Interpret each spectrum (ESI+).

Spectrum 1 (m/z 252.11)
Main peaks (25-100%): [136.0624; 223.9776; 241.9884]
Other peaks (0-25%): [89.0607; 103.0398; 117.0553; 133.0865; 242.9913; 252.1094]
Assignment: Small ions: 136.0624 C5H6N5+, 103.0398 C4H7O3+. No confident formula. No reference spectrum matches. Observed at 192 s.

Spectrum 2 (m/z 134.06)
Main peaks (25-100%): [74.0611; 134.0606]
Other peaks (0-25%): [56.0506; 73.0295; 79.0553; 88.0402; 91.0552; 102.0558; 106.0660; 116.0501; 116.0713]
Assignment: Small ions: 116.0501 C8H6N+, 106.0660 C7H8N+, 91.0552 C7H7+. No confident formula. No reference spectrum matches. Observed at 222 s.

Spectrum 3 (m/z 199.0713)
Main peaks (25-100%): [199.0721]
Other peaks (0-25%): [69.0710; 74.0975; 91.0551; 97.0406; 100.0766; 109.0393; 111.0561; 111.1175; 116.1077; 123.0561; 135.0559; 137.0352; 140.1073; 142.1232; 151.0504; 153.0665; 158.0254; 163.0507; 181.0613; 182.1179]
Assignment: Small ions: 153.0665 C7H9N2O2+, 123.0561 C6H7N2O+, 111.0561 C5H7N2O+, 109.0393 C5H5N2O+, 100.0766 C5H10NO+, 97.0406 C4H5N2O+, 74.0975 C4H12N+, 69.0710 C5H9+. No confident formula. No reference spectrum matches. Observed at 179 s.

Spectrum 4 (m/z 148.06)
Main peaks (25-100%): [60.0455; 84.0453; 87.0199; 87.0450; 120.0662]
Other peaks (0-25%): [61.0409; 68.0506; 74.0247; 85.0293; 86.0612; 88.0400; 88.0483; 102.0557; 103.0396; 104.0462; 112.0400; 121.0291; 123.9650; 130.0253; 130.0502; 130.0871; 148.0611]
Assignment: Small ions: 130.0502 C5H8NO3+, 120.0662 C4H10NO3+, 103.0396 C4H7O3+, 102.0557 C4H8NO2+, 87.0450 C4H7O2+, 84.0453 C4H6NO+, 74.0247 C2H4NO2+, 68.0506 C4H6N+. No confident formula. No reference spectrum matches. Observed at 214 s.

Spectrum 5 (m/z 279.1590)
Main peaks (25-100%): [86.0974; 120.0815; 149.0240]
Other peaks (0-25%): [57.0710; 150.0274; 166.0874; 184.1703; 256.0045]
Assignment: Small ions: 120.0815 C8H10N+, 86.0974 C5H12N+. No confident formula. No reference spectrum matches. Observed at 194 s.

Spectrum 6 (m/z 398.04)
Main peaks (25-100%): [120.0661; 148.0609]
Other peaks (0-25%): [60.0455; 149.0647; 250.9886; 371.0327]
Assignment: Small ions: 120.0661 C4H10NO3+. No confident formula. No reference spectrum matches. Observed at 231 s.

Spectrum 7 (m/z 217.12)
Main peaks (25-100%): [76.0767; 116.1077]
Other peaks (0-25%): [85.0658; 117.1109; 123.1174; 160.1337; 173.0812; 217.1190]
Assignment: Small ions: 123.1174 C9H15+, 116.1077 C6H14NO+, 76.0767 C3H10NO+. No confident formula. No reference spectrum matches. Observed at 207 s.

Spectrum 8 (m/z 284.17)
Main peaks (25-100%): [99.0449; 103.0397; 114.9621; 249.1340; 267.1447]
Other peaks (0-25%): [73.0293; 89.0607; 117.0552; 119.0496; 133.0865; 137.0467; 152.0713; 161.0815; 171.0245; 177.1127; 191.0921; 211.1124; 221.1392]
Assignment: Small ions: 152.0713 C8H10NO2+, 133.0865 C6H13O3+, 99.0449 C5H7O2+, 89.0607 C4H9O2+, 73.0293 C3H5O2+. No confident formula. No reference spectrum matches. Observed at 210 s.

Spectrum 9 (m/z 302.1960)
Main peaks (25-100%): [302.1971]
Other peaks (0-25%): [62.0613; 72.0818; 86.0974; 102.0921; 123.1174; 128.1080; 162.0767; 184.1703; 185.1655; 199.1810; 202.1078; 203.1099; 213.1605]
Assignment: Small ions: 123.1174 C9H15+, 102.0921 C5H12NO+, 86.0974 C5H12N+, 72.0818 C4H10N+. No confident formula. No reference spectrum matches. Observed at 210 s.

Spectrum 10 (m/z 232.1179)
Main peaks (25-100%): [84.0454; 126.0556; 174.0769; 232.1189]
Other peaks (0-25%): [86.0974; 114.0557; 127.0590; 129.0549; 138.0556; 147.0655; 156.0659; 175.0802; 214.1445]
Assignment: Small ions: 126.0556 C6H8NO2+, 114.0557 C5H8NO2+, 86.0974 C5H12N+, 84.0454 C4H6NO+. No confident formula. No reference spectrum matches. Observed at 193 s.

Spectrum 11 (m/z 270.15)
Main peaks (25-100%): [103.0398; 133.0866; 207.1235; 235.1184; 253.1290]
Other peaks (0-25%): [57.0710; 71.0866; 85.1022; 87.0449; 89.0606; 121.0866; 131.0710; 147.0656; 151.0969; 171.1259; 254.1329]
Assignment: Small ions: 133.0866 C6H13O3+, 121.0866 C5H13O3+, 89.0606 C4H9O2+, 87.0449 C4H7O2+, 85.1022 C6H13+, 71.0866 C5H11+. No confident formula. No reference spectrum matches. Observed at 191 s.

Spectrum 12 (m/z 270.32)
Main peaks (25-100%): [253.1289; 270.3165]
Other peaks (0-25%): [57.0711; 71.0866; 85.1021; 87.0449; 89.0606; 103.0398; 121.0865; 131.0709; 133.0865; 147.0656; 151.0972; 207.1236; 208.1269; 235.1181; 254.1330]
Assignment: No confident formula. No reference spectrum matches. Observed at 236 s.

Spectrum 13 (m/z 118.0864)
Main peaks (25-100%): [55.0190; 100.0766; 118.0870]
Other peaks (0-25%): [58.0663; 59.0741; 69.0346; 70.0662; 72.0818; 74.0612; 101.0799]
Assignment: Small ions: 100.0766 C5H10NO+, 72.0818 C4H10N+, 70.0662 C4H8N+. No confident formula. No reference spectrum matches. Observed at 178 s.

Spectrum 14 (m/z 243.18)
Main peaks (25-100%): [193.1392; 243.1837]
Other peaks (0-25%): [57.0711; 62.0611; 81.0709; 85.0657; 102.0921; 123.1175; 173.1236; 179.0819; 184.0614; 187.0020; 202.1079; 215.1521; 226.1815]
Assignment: Small ions: 123.1175 C9H15+, 102.0921 C5H12NO+, 85.0657 C5H9O+, 62.0611 C2H8NO+. No confident formula. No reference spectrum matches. Observed at 184 s.

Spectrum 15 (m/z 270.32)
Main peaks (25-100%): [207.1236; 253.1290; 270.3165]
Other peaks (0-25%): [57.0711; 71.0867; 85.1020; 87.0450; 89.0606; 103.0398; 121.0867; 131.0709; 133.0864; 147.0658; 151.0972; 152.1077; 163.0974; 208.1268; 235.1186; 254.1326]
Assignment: No confident formula. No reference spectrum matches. Observed at 194 s.

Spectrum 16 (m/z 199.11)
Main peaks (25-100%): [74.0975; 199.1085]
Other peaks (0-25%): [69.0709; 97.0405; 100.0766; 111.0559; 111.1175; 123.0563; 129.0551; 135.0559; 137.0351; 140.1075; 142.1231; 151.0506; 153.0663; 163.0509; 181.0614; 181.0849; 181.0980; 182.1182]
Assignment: Small ions: 111.1175 C8H15+, 111.0559 C5H7N2O+, 100.0766 C5H10NO+, 97.0405 C4H5N2O+, 74.0975 C4H12N+, 69.0709 C5H9+. No confident formula. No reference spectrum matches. Observed at 193 s.

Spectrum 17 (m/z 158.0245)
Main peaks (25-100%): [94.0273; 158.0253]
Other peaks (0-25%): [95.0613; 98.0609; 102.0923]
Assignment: Small ions: 95.0613 C5H7N2+. No confident formula. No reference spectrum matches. Observed at 178 s.

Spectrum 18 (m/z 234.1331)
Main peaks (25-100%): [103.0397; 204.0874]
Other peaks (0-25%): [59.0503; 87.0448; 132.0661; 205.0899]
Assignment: Small ions: 132.0661 C5H10NO3+, 103.0397 C4H7O3+. No confident formula. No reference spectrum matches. Observed at 210 s.

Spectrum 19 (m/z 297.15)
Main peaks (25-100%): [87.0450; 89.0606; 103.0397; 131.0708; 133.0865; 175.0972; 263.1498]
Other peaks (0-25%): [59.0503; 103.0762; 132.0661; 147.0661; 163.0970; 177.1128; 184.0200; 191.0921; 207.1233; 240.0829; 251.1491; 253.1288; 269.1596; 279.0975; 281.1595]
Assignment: Probably not a sample metabolite as such: magnesium adduct ion, MgC10H24N3O4Na+. Observed at 215 s.

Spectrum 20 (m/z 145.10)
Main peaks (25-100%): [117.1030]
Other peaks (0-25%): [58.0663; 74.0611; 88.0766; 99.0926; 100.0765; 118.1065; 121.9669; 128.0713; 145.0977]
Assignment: Small ions: 99.0926 C5H11N2+, 74.0611 C3H8NO+. No confident formula. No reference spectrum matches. Observed at 186 s.

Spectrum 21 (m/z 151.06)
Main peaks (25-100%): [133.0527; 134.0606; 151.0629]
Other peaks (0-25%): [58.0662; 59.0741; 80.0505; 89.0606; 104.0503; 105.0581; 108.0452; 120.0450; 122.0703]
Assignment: Small ions: 89.0606 C4H9O2+. No confident formula. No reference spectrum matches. Observed at 223 s.

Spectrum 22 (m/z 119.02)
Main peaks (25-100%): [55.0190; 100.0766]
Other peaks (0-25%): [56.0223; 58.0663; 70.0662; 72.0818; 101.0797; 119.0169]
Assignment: No confident formula. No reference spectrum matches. Observed at 180 s.

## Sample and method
Organism: Avena barbata
Mass spectrometer: Q Exactive
Preparation in this study: Root exudates extracted with methanol; LC-MS/MS on Q Exactive in positive ionization mode.
Sample metadata: setting: hydroponic culture; extract: methanol; method: positive mode, MS/MS, Q Exactive; material: root exudate; time: 3 weeks
Data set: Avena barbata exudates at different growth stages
